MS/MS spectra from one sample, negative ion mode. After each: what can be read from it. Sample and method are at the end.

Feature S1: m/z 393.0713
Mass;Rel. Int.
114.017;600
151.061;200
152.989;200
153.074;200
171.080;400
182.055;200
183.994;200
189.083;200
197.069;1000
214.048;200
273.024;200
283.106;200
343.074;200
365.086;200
Candidate ion formulas, none certain: C18H15F2N2O4S-, score 0.08. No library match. Retention 431 s.

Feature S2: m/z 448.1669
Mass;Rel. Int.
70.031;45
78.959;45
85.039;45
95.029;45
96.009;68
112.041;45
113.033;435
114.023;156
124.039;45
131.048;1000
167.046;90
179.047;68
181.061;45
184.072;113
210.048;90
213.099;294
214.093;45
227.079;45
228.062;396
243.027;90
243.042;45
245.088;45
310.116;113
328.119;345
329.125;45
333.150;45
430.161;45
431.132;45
C16H26N5O10-; most likely C16H27N5O10 as [M-H]-. No structure assigned. This scan alone may not settle the call. Confidence 0.91. Retention 431 s.
Peak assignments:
  70.031 C3H4NO-
  96.009 C4H2NO2-
  112.041 C5H6NO2-
  167.046 C7H7N2O3-
  179.047 C8H7N2O3-
  181.061 C8H9N2O3-
  184.072 C7H10N3O3-
  228.062 C8H10N3O5-
  243.027 C8H7N2O7-
  243.042 C12H7N2O4-
  430.161 C16H24N5O9-

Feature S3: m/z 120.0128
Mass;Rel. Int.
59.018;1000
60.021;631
C3H6NO2S-; most likely C3H7NO2S as [M-H]-. No structure assigned. Much of the strong signal is not assigned to this ion. Retention 432 s.

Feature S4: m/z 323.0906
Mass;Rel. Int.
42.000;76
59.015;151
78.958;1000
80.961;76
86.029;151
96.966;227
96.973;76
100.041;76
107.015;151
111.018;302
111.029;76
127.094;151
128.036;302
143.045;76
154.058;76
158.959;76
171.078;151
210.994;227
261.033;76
Small ions: 100.041 C4H6NO2-, 59.015 C2H3O2-. Formula: undetermined. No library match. Retention 432 s.

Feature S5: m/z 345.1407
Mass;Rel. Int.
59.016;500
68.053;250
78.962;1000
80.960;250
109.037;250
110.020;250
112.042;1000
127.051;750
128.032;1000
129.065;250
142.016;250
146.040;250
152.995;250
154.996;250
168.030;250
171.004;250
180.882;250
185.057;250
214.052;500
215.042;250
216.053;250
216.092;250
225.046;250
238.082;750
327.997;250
Tentative composition C13H21N4O7-. This ion alone may not settle the call. Retention 432 s.

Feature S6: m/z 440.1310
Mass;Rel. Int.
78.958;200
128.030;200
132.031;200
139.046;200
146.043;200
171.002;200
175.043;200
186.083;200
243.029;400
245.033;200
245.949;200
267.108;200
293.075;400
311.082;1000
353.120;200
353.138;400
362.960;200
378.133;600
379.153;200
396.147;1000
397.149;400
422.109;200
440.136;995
Tentatively folic acid, Nc1nc(=O)c2nc(CNc3ccc(C(=O)NC(CCC(=O)O)C(=O)O)cc3)cnc2[nH]1 or a related isomer (C19H19N7O6, [M-H]-). Likely class: Carboxylic acids and derivatives. Confidence 0.60. Retention 432 s.
Possible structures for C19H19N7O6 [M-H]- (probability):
  0.39 folic acid, Nc1nc(=O)c2nc(CNc3ccc(C(=O)NC(CCC(=O)O)C(=O)O)cc3)cnc2[nH]1
  0.11 Nc1nc(N)c2nc(COc3ccc(C(=O)NC(CCC(=O)O)C(=O)O)cc3)cnc2n1
  0.05 Nc1nc2ncc(NCc3ccc(C(=O)NC(CCC(=O)O)C(=O)O)cc3)nc2c(=O)[nH]1
  0.45 not listed
Peak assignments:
  353.138 C17H17N6O3-
  378.133 C18H16N7O3-
  440.136 C19H18N7O6- (precursor)

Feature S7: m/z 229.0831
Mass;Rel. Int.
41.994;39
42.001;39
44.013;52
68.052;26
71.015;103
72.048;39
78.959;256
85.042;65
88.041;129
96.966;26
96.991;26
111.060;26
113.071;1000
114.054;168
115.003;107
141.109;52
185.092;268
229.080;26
Ion formula C9H13N2O5-; adduct and structure open. This scan alone may not settle the call. Retention 432 s.

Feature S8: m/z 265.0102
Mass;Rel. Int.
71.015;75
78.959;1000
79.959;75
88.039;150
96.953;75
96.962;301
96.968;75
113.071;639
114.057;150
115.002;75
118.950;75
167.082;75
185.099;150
Ion formula C6H11NaO8P-; adduct and structure open. This ion alone may not settle the call. The spectrum may be mixed. Retention 432 s.

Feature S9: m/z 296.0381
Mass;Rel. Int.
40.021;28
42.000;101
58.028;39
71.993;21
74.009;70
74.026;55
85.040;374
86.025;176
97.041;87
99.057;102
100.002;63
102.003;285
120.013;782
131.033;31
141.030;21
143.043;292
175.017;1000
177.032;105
Ion formula C8H14N3O5S2-; adduct and structure open. Likely class: Carboxylic acids and derivatives. Confidence 1.00. Retention 433 s.
Peak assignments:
  42.000 CNO-
  74.026 C2H4NO2-
  85.040 C3H5N2O-
  86.025 C3H4NO2-
  97.041 C4H5N2O-
  99.057 C4H7N2O-
  102.003 C3H4NOS-
  120.013 C3H6NO2S-
  177.032 C8H5N2O3-

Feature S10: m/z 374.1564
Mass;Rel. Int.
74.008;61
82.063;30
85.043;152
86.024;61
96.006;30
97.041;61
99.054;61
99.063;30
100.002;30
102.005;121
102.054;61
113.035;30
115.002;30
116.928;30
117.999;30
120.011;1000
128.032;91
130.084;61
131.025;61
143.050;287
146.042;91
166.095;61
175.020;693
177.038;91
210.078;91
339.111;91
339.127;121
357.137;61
Tentative composition C15H24N3O8-. This spectrum alone may not be enough to confirm it. Much of the strong signal is not assigned to this ion. Retention 433 s.

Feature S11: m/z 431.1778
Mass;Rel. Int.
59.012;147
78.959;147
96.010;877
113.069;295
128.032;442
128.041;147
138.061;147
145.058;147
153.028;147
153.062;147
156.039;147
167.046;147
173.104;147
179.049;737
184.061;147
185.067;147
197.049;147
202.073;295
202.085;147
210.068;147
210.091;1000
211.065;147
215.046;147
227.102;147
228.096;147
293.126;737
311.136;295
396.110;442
Losses from the precursor: C8H13NO5 to 228.096. Small ions: 96.010 C4H2NO2-. Formula: undetermined. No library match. Retention 433 s.

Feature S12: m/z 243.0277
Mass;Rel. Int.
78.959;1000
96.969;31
C6H12O8P-; most likely C6H13O8P as [M-H]-. No structure assigned. Confidence 0.93. Retention 433 s.
Peak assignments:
  78.959 O3P-

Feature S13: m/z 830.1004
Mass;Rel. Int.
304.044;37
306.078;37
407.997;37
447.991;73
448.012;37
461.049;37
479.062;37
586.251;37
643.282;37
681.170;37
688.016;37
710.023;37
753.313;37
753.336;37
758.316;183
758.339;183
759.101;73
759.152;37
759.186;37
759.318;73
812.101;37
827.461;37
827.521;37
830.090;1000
Tentative composition C23H36N7NaO17P3S-. This ion alone may not settle the call. Retention 433 s.

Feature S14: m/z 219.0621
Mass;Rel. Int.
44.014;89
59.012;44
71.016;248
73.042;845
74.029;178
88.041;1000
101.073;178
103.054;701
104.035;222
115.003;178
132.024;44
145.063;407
Small ions: 115.003 C4H3O4-, 104.035 C3H6NO3-, 101.073 C4H9N2O-, 88.041 C3H6NO2-. Formula: undetermined. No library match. Retention 434 s.

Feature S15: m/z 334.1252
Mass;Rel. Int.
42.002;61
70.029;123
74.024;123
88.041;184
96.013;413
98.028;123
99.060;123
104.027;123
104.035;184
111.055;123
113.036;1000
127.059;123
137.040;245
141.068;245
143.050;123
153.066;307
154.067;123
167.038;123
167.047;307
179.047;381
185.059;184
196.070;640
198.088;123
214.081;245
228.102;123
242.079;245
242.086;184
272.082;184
Small ions: 104.035 C3H6NO3-, 88.041 C3H6NO2-, 74.024 C2H4NO2-, 70.029 C3H4NO-. Formula: undetermined. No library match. Retention 434 s.

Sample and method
Sample origin: Homo sapiens
MS platform: ABI Sciex 6600 TripleTOF
Sample: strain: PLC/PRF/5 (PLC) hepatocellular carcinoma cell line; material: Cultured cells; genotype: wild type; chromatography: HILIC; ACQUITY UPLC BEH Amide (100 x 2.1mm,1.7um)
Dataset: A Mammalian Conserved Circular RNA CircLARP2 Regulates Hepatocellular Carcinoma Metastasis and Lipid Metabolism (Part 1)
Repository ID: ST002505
